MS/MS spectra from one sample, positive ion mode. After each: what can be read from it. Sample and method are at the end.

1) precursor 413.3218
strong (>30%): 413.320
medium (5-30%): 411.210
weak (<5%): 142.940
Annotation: Ion formula C22H46NaO5+; adduct and structure open. This ion alone may not settle the call. RT = 589 s

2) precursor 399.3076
strong (>30%): 399.307 [precursor]
medium (5-30%): 311.293 [C20H39O2+]
weak (<5%): 312.296
Annotation: [M+Na]+ of C21H44O5; a weak lead is 2-[2-[2-(2-tridecan-7-yloxyethoxy)ethoxy]ethoxy]ethanol, CCCCCCC(CCCCCC)OCCOCCOCCOCCO or something close to it. Likely class: Organooxygen compounds. This ion alone may not settle the call. (p = 0.52). RT = 558 s

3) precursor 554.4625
strong (>30%): 133.086 177.112 199.131 [C11H19O3+] 311.292 327.197
medium (5-30%): 117.091 [C6H13O2+] 134.089 169.196 [C12H25+] 178.114 211.239 221.136 239.150 [C10H23O6+] 283.173 [C12H27O7+] 299.289 312.298 343.319 537.434 [C29H61O8+] 538.430 [C28H60NO8+]
Annotation: [M+NH4]+ of C29H60O8; a weak lead is CCCCCCCCCCCCCCCOCCOCCOCCOCCOCCOCCOCCO or something close to it. Likely class: Organooxygen compounds. (p = 0.53). RT = 607 s.
Chance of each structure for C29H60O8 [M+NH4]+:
- 53% CCCCCCCCCCCCCCCOCCOCCOCCOCCOCCOCCOCCO
- 47% not listed

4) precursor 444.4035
strong (>30%): 311.292 [C20H39O2+]
medium (5-30%): 312.296 313.299 325.309 [C21H41O2+] 444.400 [precursor]
Annotation: Tentative composition C26H54NO4+. (p = 0.68). RT = 566 s.
Chance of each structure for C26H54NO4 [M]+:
- 11% CCCCCCCCCCCCCCCCCC(=O)OCC[N+](C)(C)CCOCCO (in silico)
- 89% not listed

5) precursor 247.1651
strong (>30%): 124.088 [C6H10N3+]
medium (5-30%): 107.061 [C6H7N2+] 125.090 148.087 [C8H10N3+] 165.113 [C8H13N4+]
weak (<5%): 149.088 166.119 189.113 206.140
Annotation: Tentative composition C12H19N6+. (p = 0.74). RT = 857 s

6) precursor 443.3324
strong (>30%): 311.292 [C20H39O2+] 443.331 [precursor]
medium (5-30%): 312.294
weak (<5%): 313.295
Annotation: C23H48NaO6+; most likely C23H48O6 as [M+Na]+. No structure assigned. Likely class: Organooxygen compounds. This ion alone may not settle the call. (p = 0.86). RT = 564 s

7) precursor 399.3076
strong (>30%): 399.307 [precursor]
medium (5-30%): 311.292 [C20H39O2+]
weak (<5%): 312.296
Annotation: [M+Na]+ of C21H44O5; a weak lead is 2-[2-[2-(2-tridecan-7-yloxyethoxy)ethoxy]ethoxy]ethanol, CCCCCCC(CCCCCC)OCCOCCOCCOCCO or something close to it. Likely class: Organooxygen compounds. This ion alone may not settle the call. (p = 0.52). RT = 557 s

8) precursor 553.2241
strong (>30%): 553.224 [precursor]
medium (5-30%): 453.099 [C27H18ClN2O3+]
weak (<5%): 454.102 455.102 467.113 [C28H20ClN2O3+] 468.114 469.126 [C28H22ClN2O3+] 497.154
Annotation: [M+H]+ of C34H33ClN2O3; a weak lead is CCCCN(CCCC)c1ccc2c(c1)Oc1cc(Cl)c(Nc3ccccc3)cc1C21OC(=O)c2ccccc21 or something close to it. Likely class: Benzopyrans. (p = 0.51). RT = 622 s.
Chance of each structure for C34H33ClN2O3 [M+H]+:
- 22% CCCCN(CCCC)c1ccc2c(c1)Oc1ccc(Nc3ccccc3Cl)cc1C21OC(=O)c2ccccc21
- 7% CCCCN(CCCC)c1ccc2c(c1)Oc1cc(Cl)c(Nc3ccccc3)cc1C21OC(=O)c2ccccc21
- 4% CCCCCCN(CC)c1ccc2c(c1)Oc1ccc(Nc3ccccc3Cl)cc1C21OC(=O)c2ccccc21
- 4% CCCCN(CCCC)c1ccc2c(c1)Oc1ccc(Nc3cccc(Cl)c3)cc1C21OC(=O)c2ccccc21
- 4% CCCCN(CCCC)c1ccc2c(c1)Oc1ccc(Nc3ccc(Cl)cc3)cc1C21OC(=O)c2ccccc21
- 59% not listed

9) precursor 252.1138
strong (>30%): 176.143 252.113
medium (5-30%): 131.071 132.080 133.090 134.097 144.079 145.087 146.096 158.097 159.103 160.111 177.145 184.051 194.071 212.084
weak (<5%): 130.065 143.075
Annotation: Candidate ion formulas, none certain: C14H19ClNO+ (score 0.34, explains 92%). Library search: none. RT = 853 s

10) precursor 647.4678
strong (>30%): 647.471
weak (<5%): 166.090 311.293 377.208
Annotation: Tentative composition C33H68NaO10+. This scan alone may not settle the call. RT = 598 s

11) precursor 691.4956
strong (>30%): 691.497 [precursor]
weak (<5%): 133.085 [C6H13O3+] 311.291 [C20H39O2+]
Annotation: C35H72NaO11+; most likely C35H72O11 as [M+Na]+. No structure assigned. This scan alone may not settle the call. (p = 0.75). RT = 600 s.
Chance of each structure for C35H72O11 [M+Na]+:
- 32% CCCCCCCCCCCCCCCOCCOCCOCCOCCOCCOCCOCCOCCOCCOCCO
- 6% CCCCCCCCCCCCCOCCOCCOCCOCCOCCOCCOCCOCCOCCOCCOCC
- 3% CCCCCCCCCCCCOCC(C)OCC(C)OCC(C)OCCOCCOCCOCCOCCOCCOCCO
- 59% not listed

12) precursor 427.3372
strong (>30%): 339.324 [C22H43O2+] 427.338 [precursor]
medium (5-30%): 340.328 341.329
Annotation: [M+Na]+ of C23H48O5; a weak lead is 2-[2-[2-(2-pentadecoxyethoxy)ethoxy]ethoxy]ethanol, CCCCCCCCCCCCCCCOCCOCCOCCOCCO or something close to it. Likely class: Organooxygen compounds. This ion alone may not settle the call. (p = 0.62). RT = 598 s

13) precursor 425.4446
strong (>30%): 380.386 [C25H50NO+] 425.443 [precursor]
medium (5-30%): 381.390 382.390
Annotation: [M+H]+ of C27H56N2O; a weak lead is N-[3-(dimethylamino)propyl]docosanamide, CCCCCCCCCCCCCCCCCCCCCC(=O)NCCCN(C)C or something close to it. Likely class: Fatty Acyls. (p = 0.62). RT = 626 s.
Chance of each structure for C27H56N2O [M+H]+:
- 62% N-[3-(dimethylamino)propyl]docosanamide, CCCCCCCCCCCCCCCCCCCCCC(=O)NCCCN(C)C
- 38% not listed

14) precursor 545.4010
strong (>30%): 545.400 [precursor]
medium (5-30%): 187.134 [C10H19O3+] 311.292 [C20H39O2+]
weak (<5%): 188.136 312.297 313.293
Annotation: [M+Na]+ of C28H58O8; a weak lead is CCCCCCCCCCCCCCOCCOCCOCCOCCOCCOCCOCCO or something close to it. This scan alone may not settle the call. (p = 0.69). RT = 575 s.
Chance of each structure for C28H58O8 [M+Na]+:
- 69% CCCCCCCCCCCCCCOCCOCCOCCOCCOCCOCCOCCO
- 31% not listed

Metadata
Source given for the study: Homo sapiens
Mass spectrometer: maXis
Health: asthma
Material: child mattress dust
Project: Mattress Dust
Tags: asthma
